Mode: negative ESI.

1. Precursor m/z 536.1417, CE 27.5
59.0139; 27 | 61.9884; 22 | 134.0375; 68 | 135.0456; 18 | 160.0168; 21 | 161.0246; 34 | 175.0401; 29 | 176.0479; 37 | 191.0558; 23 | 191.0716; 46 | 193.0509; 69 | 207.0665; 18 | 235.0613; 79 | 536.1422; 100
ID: Ranked ion formulas (unconfirmed): C24H26NO13- (score 0.66, explains 97%). If C24H26NO13-: main product ions: 235.0613 C12H11O5-, 207.0665 C11H11O4-, 193.0509 C10H9O4-, 191.0716 C11H11O3-, 191.0558 C7H11O6-, 175.0401 C10H7O3-, 161.0246 C9H5O3-, 135.0456 C8H7O2-, 59.0139 C2H3O2-.

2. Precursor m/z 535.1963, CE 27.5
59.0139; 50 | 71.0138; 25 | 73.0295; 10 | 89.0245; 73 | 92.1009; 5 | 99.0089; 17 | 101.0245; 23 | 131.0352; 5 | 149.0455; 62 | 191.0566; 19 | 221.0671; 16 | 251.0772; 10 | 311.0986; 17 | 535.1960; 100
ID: Ranked ion formulas (unconfirmed): C30H31O9- (score 0.78, explains 82%). Top candidate: [M-H]- of C30H32O9. If C30H31O9-: peaks explained: 251.0772 C9H15O8-, 221.0671 C8H13O7-, 191.0566 C7H11O6-, 149.0455 C5H9O5-, 131.0352 C5H7O4-, 101.0245 C4H5O3-, 99.0089 C4H3O3-, 89.0245 C3H5O3-, 73.0295 C3H5O2-, 71.0138 C3H3O2-, 59.0139 C2H3O2-.

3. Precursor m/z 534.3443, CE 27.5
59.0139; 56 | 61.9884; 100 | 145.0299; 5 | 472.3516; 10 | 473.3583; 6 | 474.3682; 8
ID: Small ions: 59.0139 C2H3O2-. Ranked ion formulas (unconfirmed): C30H48NO7- (score 0.40, explains 70%).

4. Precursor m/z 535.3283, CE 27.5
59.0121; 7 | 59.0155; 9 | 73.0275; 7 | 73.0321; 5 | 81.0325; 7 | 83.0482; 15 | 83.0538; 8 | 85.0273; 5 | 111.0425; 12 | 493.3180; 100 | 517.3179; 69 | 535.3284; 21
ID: Mass differences fit H2O to 517.3179, C2H2O to 493.3180.

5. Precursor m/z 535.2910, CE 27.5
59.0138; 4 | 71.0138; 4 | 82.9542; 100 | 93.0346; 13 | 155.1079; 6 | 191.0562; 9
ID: Small ions: 155.1079 C9H15O2-, 93.0346 C6H5O-.

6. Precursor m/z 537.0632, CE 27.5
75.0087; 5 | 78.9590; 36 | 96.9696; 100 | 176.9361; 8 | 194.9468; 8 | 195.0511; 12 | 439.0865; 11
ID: Reads as inorganic or metal-containing ion.

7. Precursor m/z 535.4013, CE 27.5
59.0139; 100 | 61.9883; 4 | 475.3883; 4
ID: Small ions: 59.0139 C2H3O2-. Ranked ion formulas (unconfirmed): C32H55O6- (score 0.41, explains 77%).

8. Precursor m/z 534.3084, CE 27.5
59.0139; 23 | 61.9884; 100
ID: Small ions: 59.0139 C2H3O2-. Ranked ion formulas (unconfirmed): C29H44NO8- (score 0.10, explains 75%).

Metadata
Species named by the depositors: Crataegus pinnatifida
Acquired on: Q Exactive
Study: Reference metabolome of Crataegus pinnatifida, several tissues, redundant spectra removed
